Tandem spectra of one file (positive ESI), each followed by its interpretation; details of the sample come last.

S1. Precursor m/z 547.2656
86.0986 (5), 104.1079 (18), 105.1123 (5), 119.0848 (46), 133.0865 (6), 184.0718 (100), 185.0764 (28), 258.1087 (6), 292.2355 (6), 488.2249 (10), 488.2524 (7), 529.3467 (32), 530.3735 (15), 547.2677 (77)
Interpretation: Small ions: 119.0848 C9H11+, 104.1079 C5H14NO+. No formula scored well. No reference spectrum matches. Retention 1.6 min.

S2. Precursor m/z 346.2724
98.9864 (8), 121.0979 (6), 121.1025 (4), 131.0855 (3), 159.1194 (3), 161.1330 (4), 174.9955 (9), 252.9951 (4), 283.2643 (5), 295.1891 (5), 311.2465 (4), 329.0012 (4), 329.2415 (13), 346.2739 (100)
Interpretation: Tentative composition C22H36NO2+. This scan alone may not settle the call. Retention 1.6 min.

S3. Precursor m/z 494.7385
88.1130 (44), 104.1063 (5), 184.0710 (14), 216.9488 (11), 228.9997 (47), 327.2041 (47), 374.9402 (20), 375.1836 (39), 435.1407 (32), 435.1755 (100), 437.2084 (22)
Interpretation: Small ions: 104.1063 C5H14NO+, 88.1130 C5H14N+. No formula scored well. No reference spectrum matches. Retention 1.7 min.

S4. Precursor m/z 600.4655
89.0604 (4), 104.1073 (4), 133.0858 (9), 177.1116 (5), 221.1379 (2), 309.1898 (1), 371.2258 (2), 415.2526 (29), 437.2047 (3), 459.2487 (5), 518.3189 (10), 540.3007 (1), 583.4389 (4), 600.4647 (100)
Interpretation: [M+NH4]+ of C30H62O10; a weak lead is Polidocanol, CCCCCCCCCCCCOCCOCCOCCOCCOCCOCCOCCOCCOCCO or something close to it. Class: Organooxygen compounds. Retention 1.7 min.
Candidates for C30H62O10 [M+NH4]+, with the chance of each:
- Polidocanol, CCCCCCCCCCCCOCCOCCOCCOCCOCCOCCOCCOCCOCCO (66%)
- CCCCCCCCCCC(C)OCCOCCOCCOCCOCCOCCOCCOCCOCCO (in silico) (3%)
- none of these (31%)
Peak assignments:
- 89.0604 = C4H9O2+
- 133.0858 = C6H13O3+
- 177.1116 = C8H17O4+
- 221.1379 = C10H21O5+
- 309.1898 = C14H29O7+
- 371.2258 = C16H35O9+
- 415.2526 = C18H39O10+
- 583.4389 = C30H63O10+ (loss of NH3)
- 600.4647 = C30H66NO10+ precursor

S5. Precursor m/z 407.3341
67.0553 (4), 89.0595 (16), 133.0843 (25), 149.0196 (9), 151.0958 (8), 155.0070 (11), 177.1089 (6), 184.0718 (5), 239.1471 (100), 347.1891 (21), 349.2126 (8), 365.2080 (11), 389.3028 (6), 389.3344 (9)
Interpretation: Small ions: 89.0595 C4H9O2+. No formula scored well. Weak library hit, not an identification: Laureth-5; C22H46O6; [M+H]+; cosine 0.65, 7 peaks. Retention 1.7 min.

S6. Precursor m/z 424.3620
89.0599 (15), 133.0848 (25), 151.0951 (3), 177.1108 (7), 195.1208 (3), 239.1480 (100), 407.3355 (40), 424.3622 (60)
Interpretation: [M+NH4]+ of C22H46O6; probably Laureth-5, CCCCCCCCCCCCOCCOCCOCCOCCOCCO or a near isomer. Class: Organooxygen compounds. Retention 1.7 min.
Candidates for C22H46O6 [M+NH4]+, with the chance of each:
- Laureth-5, CCCCCCCCCCCCOCCOCCOCCOCCOCCO (78%)
- CCCCCCCCCCC(C)OCCOCCOCCOCCOCCO (4%)
- none of these (18%)
Peak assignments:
- 239.1480 = C10H23O6+
- 407.3355 = C22H47O6+ (loss of NH3)
- 424.3622 = C22H50NO6+ precursor

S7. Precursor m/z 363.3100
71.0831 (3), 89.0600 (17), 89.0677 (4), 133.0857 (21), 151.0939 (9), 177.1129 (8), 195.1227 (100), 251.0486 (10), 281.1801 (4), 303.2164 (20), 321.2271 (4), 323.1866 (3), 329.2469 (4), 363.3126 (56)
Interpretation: [M+H]+ of C20H42O5; a weak lead is 3,6,9,12-Tetraoxatetracosan-1-ol, CCCCCCCCCCCCOCCOCCOCCOCCO or something close to it. Class: Organooxygen compounds. This scan alone may not settle the call. Retention 1.8 min.
Candidates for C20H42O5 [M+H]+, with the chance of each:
- 3,6,9,12-Tetraoxatetracosan-1-ol, CCCCCCCCCCCCOCCOCCOCCOCCO (52%)
- 2-[2-[2-(2-dodecan-2-yloxyethoxy)ethoxy]ethoxy]ethanol, CCCCCCCCCCC(C)OCCOCCOCCOCCO (7%)
- none of these (41%)
Peak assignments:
- 195.1227 = C8H19O5+
- 363.3126 = C20H43O5+ precursor

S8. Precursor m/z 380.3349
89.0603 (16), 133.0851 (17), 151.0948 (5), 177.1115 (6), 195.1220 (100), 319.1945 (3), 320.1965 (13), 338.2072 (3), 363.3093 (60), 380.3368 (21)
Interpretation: [M+NH4]+ of C20H42O5; probably 3,6,9,12-Tetraoxatetracosan-1-ol, CCCCCCCCCCCCOCCOCCOCCOCCO or a near isomer. Class: Organooxygen compounds. Retention 1.8 min.
Candidates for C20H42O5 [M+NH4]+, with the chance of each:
- 3,6,9,12-Tetraoxatetracosan-1-ol, CCCCCCCCCCCCOCCOCCOCCOCCO (79%)
- 2-[2-[2-[2-(3-methylundecoxy)ethoxy]ethoxy]ethoxy]ethanol, CCCCCCCCC(C)CCOCCOCCOCCOCCO (4%)
- none of these (17%)
Peak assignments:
- 195.1220 = C8H19O5+
- 363.3093 = C20H43O5+ (loss of NH3)
- 380.3368 = C20H46NO5+ precursor

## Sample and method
Source: Ovis aries
Study design: Pregnant sheep were exposed to three doses of bisphenol A (BPA) during gestation, and plasma lipid profiles were compared with untreated controls. The aim is to test whether gestational BPA exposure alters circulating free fatty acids and causes dyslipidemia.
This injection: material: plasma; dose: medium; treatment: gestational BPA
Dataset: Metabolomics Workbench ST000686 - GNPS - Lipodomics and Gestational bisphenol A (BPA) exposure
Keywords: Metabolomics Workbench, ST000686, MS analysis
